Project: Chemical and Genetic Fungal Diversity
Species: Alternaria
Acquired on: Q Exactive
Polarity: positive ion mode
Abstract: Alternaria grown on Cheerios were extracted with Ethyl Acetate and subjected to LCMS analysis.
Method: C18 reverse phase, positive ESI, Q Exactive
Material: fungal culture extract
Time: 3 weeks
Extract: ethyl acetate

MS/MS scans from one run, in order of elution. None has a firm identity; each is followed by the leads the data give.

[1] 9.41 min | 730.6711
67.0544[25%] (C5H7+)
69.0700[27%] (C5H9+)
81.0699[100%] (C6H9+)
83.0855[20%] (C6H11+)
93.0699[27%] (C7H9+)
95.0855[98%] (C7H11+)
97.1012[17%] (C7H13+)
105.0699[14%] (C8H9+)
107.0855[48%] (C8H11+)
109.1012[90%] (C8H13+)
119.0856[23%] (C9H11+)
121.1012[55%]
123.1168[51%]
133.1012[23%]
135.1168[46%]
137.1326[21%] (C10H17+)
147.1169[27%]
149.1325[52%] (C11H17+)
159.1167[16%] (C12H15+)
161.1324[25%] (C12H17+)
163.1480[35%] (C12H19+)
175.1481[20%] (C13H19+)
177.1637[23%] (C13H21+)
184.0733[16%] (C9H12O4+•)
189.1639[20%] (C14H21+)
203.1794[16%] (C15H23+)
217.1951[13%] (C16H25+)
613.5693[16%] (C45H73+)
ID: Best ion formula, uncertain: C47H88NO4+.

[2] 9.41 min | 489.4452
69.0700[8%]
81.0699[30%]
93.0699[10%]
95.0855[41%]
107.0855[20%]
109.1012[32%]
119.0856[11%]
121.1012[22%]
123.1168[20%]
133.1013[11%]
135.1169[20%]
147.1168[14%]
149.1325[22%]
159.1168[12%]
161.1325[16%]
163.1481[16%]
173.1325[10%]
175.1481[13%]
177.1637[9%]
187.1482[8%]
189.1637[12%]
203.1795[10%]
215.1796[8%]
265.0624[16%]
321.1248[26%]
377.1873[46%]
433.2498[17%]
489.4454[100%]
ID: Low-mass fragments fit 173.1325 C13H17+, 163.1481 C12H19+, 161.1325 C12H17+, 159.1168 C12H15+, 149.1325 C11H17+, 119.0856 C9H11+, 109.1012 C8H13+, 107.0855 C8H11+, 95.0855 C7H11+, 93.0699 C7H9+, 81.0699 C6H9+, 69.0700 C5H9+.

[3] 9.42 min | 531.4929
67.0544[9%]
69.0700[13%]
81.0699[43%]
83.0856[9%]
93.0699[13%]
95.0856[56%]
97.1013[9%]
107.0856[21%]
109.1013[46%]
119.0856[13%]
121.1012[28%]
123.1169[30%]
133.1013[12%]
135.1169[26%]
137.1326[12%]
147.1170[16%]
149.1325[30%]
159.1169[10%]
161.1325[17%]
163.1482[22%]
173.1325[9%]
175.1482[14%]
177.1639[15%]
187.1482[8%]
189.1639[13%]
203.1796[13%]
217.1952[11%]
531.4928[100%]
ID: Candidate ion formulas, none certain: C39H63+ 0.83. Under C39H63+: assigned ions: 217.1952 C16H25+, 203.1796 C15H23+, 189.1639 C14H21+, 187.1482 C14H19+, 177.1639 C13H21+, 175.1482 C13H19+, 173.1325 C13H17+, 163.1482 C12H19+, 161.1325 C12H17+, 159.1169 C12H15+, 149.1325 C11H17+, 137.1326 C10H17+, 119.0856 C9H11+, 109.1013 C8H13+, 107.0856 C8H11+, 97.1013 C7H13+, 95.0856 C7H11+, 93.0699 C7H9+, 83.0856 C6H11+, 81.0699 C6H9+, 69.0700 C5H9+, 67.0544 C5H7+.

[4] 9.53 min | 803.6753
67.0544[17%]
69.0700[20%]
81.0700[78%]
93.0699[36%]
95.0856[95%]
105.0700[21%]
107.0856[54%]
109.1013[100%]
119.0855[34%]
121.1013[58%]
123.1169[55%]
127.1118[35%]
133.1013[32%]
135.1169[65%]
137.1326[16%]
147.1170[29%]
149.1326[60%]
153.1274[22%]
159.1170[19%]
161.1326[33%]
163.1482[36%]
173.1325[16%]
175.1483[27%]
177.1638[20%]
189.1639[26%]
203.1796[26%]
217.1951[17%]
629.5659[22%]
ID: Low-mass fragments fit 173.1325 C13H17+, 163.1482 C12H19+, 161.1326 C12H17+, 159.1170 C12H15+, 153.1274 C10H17O+, 149.1326 C11H17+, 137.1326 C10H17+, 127.1118 C8H15O+, 119.0855 C9H11+, 109.1013 C8H13+, 107.0856 C8H11+, 105.0700 C8H9+, 95.0856 C7H11+, 93.0699 C7H9+, 81.0700 C6H9+, 69.0700 C5H9+, 67.0544 C5H7+.

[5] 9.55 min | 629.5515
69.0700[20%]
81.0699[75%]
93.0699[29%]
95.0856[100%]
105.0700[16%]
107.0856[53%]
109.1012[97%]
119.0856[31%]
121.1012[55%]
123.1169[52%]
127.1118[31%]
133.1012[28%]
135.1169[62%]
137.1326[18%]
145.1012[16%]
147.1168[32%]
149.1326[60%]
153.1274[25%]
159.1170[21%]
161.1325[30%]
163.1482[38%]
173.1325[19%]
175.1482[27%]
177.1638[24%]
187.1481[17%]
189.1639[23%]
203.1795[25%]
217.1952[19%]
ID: Candidate ion formulas, none certain: C41H73O4+ 0.81. Top candidate: [M+H]+ of C41H72O4. Under C41H73O4+: main product ions: 217.1952 C16H25+, 203.1795 C15H23+, 189.1639 C14H21+, 187.1481 C14H19+, 177.1638 C13H21+, 175.1482 C13H19+, 173.1325 C13H17+, 163.1482 C12H19+, 161.1325 C12H17+, 159.1170 C12H15+, 153.1274 C10H17O+, 149.1326 C11H17+, 145.1012 C11H13+, 137.1326 C10H17+, 127.1118 C8H15O+, 119.0856 C9H11+, 109.1012 C8H13+, 107.0856 C8H11+, 105.0700 C8H9+, 95.0856 C7H11+, 93.0699 C7H9+, 81.0699 C6H9+, 69.0700 C5H9+.

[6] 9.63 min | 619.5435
67.0544[19%] (C5H7+)
69.0700[19%] (C5H9+)
81.0700[76%] (C6H9+)
83.0855[20%] (C6H11+)
93.0700[40%] (C7H9+)
95.0856[100%] (C7H11+)
105.0700[20%] (C8H9+)
107.0856[53%] (C8H11+)
109.1013[98%] (C8H13+)
119.0857[33%] (C9H11+)
121.1013[81%]
123.1169[48%]
127.1118[33%] (C8H15O+)
133.1013[40%]
135.1169[68%]
147.1169[42%]
149.1325[59%] (C11H17+)
153.1275[26%] (C10H17O+)
159.1169[24%] (C12H15+)
161.1325[42%] (C12H17+)
163.1482[40%] (C12H19+)
173.1324[24%] (C13H17+)
175.1483[31%] (C13H19+)
177.1640[19%] (C13H21+)
187.1482[19%] (C14H19+)
189.1638[31%] (C14H21+)
203.1795[28%] (C15H23+)
619.5409[21%] (precursor)
ID: Best ion formula, uncertain: C38H71N2O4+. Another ion of the same compound would help confirm this.

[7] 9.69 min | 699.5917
67.0544[23%] (C5H7+)
69.0700[28%] (C5H9+)
81.0699[85%] (C6H9+)
93.0700[45%] (C7H9+)
95.0856[100%] (C7H11+)
105.0700[24%] (C8H9+)
107.0855[70%] (C8H11+)
109.1012[96%] (C8H13+)
119.0856[37%] (C9H11+)
121.1012[60%]
123.1169[48%]
127.1119[24%] (C8H15O+)
133.1013[37%]
135.1169[64%]
147.1170[38%]
149.1324[45%] (C11H17+)
151.1119[21%] (C10H15O+)
153.1275[20%] (C10H17O+)
159.1168[30%] (C12H15+)
161.1326[37%] (C12H17+)
163.1482[27%] (C12H19+)
173.1321[22%] (C13H17+)
175.1484[23%] (C13H19+)
189.1641[20%] (C14H21+)
203.1795[23%] (C15H23+)
210.1488[69%]
228.1592[33%]
306.2795[22%]
ID: Best ion formula, uncertain: C45H79O5+.

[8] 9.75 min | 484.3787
57.0703[6%] (C4H9+)
69.0700[15%] (C5H9+)
81.0700[15%] (C6H9+)
83.0856[22%] (C6H11+)
93.0699[5%] (C7H9+)
95.0856[24%] (C7H11+)
97.1012[8%] (C7H13+)
105.0700[5%] (C8H9+)
107.0856[15%] (C8H11+)
109.1012[16%] (C8H13+)
121.1012[8%]
123.0805[39%] (C8H11O+)
123.1168[9%]
133.1013[9%]
135.1169[8%]
137.1327[6%] (C10H17+)
145.1013[6%] (C11H13+)
147.1170[7%]
149.1326[6%] (C11H17+)
159.1170[5%] (C12H15+)
163.1481[5%] (C12H19+)
241.1949[6%] (C18H25+)
269.1900[6%] (C19H25O+)
285.1862[6%]
407.3314[5%] (C29H43O+ loss of C2H7NO2)
425.3419[10%] (C29H45O2+ loss of C2H5NO)
443.3519[100%] (C29H47O3+ loss of C2H3N)
444.3552[19%]
ID: Best ion formula, uncertain: C31H50NO3+.

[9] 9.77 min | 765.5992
81.0700[4%]
95.0856[3%]
109.1013[3%]
236.1494[2%]
705.5787[100%] (C45H78NaO4+ loss of C2H4O2)
706.5818[32%]
765.5996[70%] (precursor)
ID: Best ion formula, uncertain: C47H82NaO6+.

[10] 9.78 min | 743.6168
67.0544[28%] (C5H7+)
69.0700[32%] (C5H9+)
81.0699[74%] (C6H9+)
83.0855[24%] (C6H11+)
93.0700[28%] (C7H9+)
95.0856[83%] (C7H11+)
97.1013[22%] (C7H13+)
107.0856[40%] (C8H11+)
109.1013[80%] (C8H13+)
119.0856[23%] (C9H11+)
121.1012[45%]
123.1168[38%]
127.1117[17%] (C8H15O+)
133.1013[21%]
135.1169[46%]
147.1168[21%]
149.1326[38%] (C11H17+)
161.1325[18%] (C12H17+)
163.1482[24%] (C12H19+)
306.2792[95%]
307.2824[63%]
308.2946[100%]
309.2985[37%]
339.2888[30%] (C21H39O3+)
340.2924[18%]
602.5211[19%]
603.5339[42%] (C39H71O4+)
743.6105[24%] (precursor)
ID: Best ion formula, uncertain: C47H83O6+. Another ion of the same compound would help confirm this.

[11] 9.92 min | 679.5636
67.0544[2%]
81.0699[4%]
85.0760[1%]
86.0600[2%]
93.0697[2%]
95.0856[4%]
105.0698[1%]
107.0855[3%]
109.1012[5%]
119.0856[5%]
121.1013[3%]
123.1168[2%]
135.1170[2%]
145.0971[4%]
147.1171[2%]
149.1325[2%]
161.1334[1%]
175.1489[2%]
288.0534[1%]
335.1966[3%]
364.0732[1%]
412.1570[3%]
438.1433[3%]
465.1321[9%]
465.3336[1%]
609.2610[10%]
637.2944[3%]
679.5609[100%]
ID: Low-mass fragments fit 149.1325 C11H17+, 145.0971 C6H13N2O2+, 119.0856 C9H11+, 109.1012 C8H13+, 107.0855 C8H11+, 105.0698 C8H9+, 95.0856 C7H11+, 93.0697 C7H9+, 86.0600 C4H8NO+, 85.0760 C4H9N2+, 81.0699 C6H9+, 67.0544 C5H7+.

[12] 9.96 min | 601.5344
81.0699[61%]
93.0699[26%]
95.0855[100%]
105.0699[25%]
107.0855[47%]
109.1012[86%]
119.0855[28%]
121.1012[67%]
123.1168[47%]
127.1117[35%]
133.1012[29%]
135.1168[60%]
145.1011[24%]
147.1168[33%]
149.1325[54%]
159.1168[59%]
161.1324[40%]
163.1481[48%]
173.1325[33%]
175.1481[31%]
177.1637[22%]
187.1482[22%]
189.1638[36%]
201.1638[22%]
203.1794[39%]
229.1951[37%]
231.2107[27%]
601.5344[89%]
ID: Candidate ion formulas, none certain: C43H69O+ 0.88. Top candidate: [M+H]+ of C43H68O. Under C43H69O+: main product ions: 231.2107 C17H27+, 229.1951 C17H25+, 203.1794 C15H23+, 201.1638 C15H21+, 189.1638 C14H21+, 187.1482 C14H19+, 177.1637 C13H21+, 175.1481 C13H19+, 173.1325 C13H17+, 163.1481 C12H19+, 161.1324 C12H17+, 159.1168 C12H15+, 149.1325 C11H17+, 145.1011 C11H13+, 127.1117 C8H15O+, 119.0855 C9H11+, 109.1012 C8H13+, 107.0855 C8H11+, 105.0699 C8H9+, 95.0855 C7H11+, 93.0699 C7H9+, 81.0699 C6H9+.

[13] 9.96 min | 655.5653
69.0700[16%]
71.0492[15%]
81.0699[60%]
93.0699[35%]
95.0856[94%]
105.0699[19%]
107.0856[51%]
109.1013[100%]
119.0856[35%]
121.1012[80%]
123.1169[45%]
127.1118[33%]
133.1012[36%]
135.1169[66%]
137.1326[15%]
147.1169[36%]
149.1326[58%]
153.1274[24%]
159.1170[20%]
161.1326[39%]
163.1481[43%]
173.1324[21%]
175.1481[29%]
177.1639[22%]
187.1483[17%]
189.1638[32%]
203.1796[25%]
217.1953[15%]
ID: Candidate ion formulas, none certain: C43H75O4+ 0.79. Top candidate: [M+H]+ of C43H74O4. Under C43H75O4+: fragment formulas: 217.1953 C16H25+, 203.1796 C15H23+, 189.1638 C14H21+, 187.1483 C14H19+, 177.1639 C13H21+, 175.1481 C13H19+, 173.1324 C13H17+, 163.1481 C12H19+, 161.1326 C12H17+, 159.1170 C12H15+, 153.1274 C10H17O+, 149.1326 C11H17+, 137.1326 C10H17+, 127.1118 C8H15O+, 119.0856 C9H11+, 109.1013 C8H13+, 107.0856 C8H11+, 105.0699 C8H9+, 95.0856 C7H11+, 93.0699 C7H9+, 81.0699 C6H9+, 71.0492 C4H7O+, 69.0700 C5H9+.

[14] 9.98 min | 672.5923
71.0492[19%] (C4H7O+)
81.0699[65%] (C6H9+)
93.0700[35%] (C7H9+)
95.0856[95%] (C7H11+)
105.0699[19%] (C8H9+)
107.0856[52%] (C8H11+)
109.1013[100%] (C8H13+)
119.0857[35%] (C9H11+)
121.1013[80%]
123.1169[46%]
127.1118[42%] (C8H15O+)
133.1013[38%]
135.1170[74%]
147.1169[40%]
149.1326[66%] (C11H17+)
153.1274[28%] (C10H17O+)
159.1169[24%] (C12H15+)
161.1325[43%] (C12H17+)
163.1481[48%] (C12H19+)
173.1326[21%] (C13H17+)
175.1482[33%] (C13H19+)
177.1640[25%] (C13H21+)
187.1483[17%] (C14H19+)
189.1640[36%] (C14H21+)
203.1795[33%] (C15H23+)
217.1950[20%] (C16H25+)
229.1952[17%] (C17H25+)
231.2108[17%] (C17H27+)
ID: Best ion formula, uncertain: C43H78NO4+.

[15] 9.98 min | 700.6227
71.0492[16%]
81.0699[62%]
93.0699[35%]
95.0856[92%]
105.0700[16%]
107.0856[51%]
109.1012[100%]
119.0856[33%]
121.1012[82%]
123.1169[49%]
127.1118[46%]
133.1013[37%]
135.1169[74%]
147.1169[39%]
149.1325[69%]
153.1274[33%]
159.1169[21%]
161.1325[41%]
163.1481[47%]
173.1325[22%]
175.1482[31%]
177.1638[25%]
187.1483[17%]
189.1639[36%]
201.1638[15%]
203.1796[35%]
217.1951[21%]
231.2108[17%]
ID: Candidate ion formulas, none certain: C45H82NO4+ 0.80. Top candidate: [M+NH4]+ of C45H78O4. Under C45H82NO4+: fragments: 231.2108 C17H27+, 217.1951 C16H25+, 203.1796 C15H23+, 201.1638 C15H21+, 189.1639 C14H21+, 187.1483 C14H19+, 177.1638 C13H21+, 175.1482 C13H19+, 173.1325 C13H17+, 163.1481 C12H19+, 161.1325 C12H17+, 159.1169 C12H15+, 153.1274 C10H17O+, 149.1325 C11H17+, 127.1118 C8H15O+, 119.0856 C9H11+, 109.1012 C8H13+, 107.0856 C8H11+, 105.0700 C8H9+, 95.0856 C7H11+, 93.0699 C7H9+, 81.0699 C6H9+, 71.0492 C4H7O+.

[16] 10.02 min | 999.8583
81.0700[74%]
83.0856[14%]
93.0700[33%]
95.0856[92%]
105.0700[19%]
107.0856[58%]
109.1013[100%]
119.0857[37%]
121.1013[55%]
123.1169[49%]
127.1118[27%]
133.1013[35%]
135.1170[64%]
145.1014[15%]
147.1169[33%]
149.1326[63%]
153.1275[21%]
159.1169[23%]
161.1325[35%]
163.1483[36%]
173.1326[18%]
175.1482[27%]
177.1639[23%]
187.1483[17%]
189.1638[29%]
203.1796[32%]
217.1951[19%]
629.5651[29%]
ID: Low-mass fragments fit 173.1326 C13H17+, 163.1483 C12H19+, 161.1325 C12H17+, 159.1169 C12H15+, 153.1275 C10H17O+, 149.1326 C11H17+, 145.1014 C11H13+, 127.1118 C8H15O+, 119.0857 C9H11+, 109.1013 C8H13+, 107.0856 C8H11+, 105.0700 C8H9+, 95.0856 C7H11+, 93.0700 C7H9+, 83.0856 C6H11+, 81.0700 C6H9+.

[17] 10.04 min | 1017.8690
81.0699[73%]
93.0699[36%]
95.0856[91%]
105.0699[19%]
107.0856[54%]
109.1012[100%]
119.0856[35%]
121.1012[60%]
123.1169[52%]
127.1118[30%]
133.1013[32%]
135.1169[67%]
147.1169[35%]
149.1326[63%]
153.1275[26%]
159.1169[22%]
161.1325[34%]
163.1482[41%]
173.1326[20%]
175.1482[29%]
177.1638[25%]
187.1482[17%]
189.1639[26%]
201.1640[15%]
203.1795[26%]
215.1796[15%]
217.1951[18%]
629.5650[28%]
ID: Low-mass fragments fit 173.1326 C13H17+, 163.1482 C12H19+, 161.1325 C12H17+, 159.1169 C12H15+, 153.1275 C10H17O+, 149.1326 C11H17+, 127.1118 C8H15O+, 119.0856 C9H11+, 109.1012 C8H13+, 107.0856 C8H11+, 105.0699 C8H9+, 95.0856 C7H11+, 93.0699 C7H9+, 81.0699 C6H9+.

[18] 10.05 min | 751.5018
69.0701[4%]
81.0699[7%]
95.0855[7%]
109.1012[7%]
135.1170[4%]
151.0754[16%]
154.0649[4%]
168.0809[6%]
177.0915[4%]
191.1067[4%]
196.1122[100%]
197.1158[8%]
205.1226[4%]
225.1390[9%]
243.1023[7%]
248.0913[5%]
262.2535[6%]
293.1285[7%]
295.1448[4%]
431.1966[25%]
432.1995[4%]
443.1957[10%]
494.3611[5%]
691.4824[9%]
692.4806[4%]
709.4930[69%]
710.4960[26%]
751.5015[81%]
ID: Mass differences fit C2H2O to 709.4930. Low-mass fragments fit 109.1012 C8H13+, 95.0855 C7H11+, 81.0699 C6H9+.

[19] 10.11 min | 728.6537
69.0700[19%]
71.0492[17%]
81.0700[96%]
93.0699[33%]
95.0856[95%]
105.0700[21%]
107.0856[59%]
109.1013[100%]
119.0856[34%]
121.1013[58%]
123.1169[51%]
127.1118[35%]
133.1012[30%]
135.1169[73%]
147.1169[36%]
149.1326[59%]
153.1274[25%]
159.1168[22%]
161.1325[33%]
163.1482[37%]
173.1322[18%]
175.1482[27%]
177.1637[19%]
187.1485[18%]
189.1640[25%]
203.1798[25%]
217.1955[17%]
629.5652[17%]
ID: Candidate ion formulas, none certain: C47H86NO4+ 0.63. Under C47H86NO4+: assigned ions: 629.5652 C45H73O+, 217.1955 C16H25+, 203.1798 C15H23+, 189.1640 C14H21+, 187.1485 C14H19+, 177.1637 C13H21+, 175.1482 C13H19+, 173.1322 C13H17+, 163.1482 C12H19+, 161.1325 C12H17+, 159.1168 C12H15+, 153.1274 C10H17O+, 149.1326 C11H17+, 127.1118 C8H15O+, 119.0856 C9H11+, 109.1013 C8H13+, 107.0856 C8H11+, 105.0700 C8H9+, 95.0856 C7H11+, 93.0699 C7H9+, 81.0700 C6H9+, 71.0492 C4H7O+, 69.0700 C5H9+.
